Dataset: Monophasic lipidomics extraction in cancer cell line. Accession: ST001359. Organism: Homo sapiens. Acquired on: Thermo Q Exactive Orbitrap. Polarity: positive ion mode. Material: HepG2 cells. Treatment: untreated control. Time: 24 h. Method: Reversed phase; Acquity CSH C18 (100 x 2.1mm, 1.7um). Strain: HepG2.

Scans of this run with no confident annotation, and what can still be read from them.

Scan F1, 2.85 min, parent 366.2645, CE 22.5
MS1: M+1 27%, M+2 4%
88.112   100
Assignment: The ion is C21H36NO4+. This scan alone may not settle the call. (p = 0.91).
Candidates for C21H32O4 [M+NH4]+, with the chance of each: CC(=O)C1(O)CCC2C3CCC4CC(O)CCC4(C)C3C(=O)CC21C: 10%; not listed: 90%

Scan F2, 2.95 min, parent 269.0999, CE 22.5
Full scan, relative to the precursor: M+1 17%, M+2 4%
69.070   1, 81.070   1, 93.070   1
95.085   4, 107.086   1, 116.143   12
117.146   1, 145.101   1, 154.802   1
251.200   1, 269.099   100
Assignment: By mass alone: 145.101 C11H13+, 107.086 C8H11+, 95.085 C7H11+, 93.070 C7H9+, 81.070 C6H9+. No confident formula. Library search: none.

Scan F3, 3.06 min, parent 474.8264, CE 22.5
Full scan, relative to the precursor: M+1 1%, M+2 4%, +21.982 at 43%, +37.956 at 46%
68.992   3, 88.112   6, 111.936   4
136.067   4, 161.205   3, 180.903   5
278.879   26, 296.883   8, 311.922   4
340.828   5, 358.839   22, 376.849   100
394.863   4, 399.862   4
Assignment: Likely inorganic or metal-containing ion. (p = 0.80)
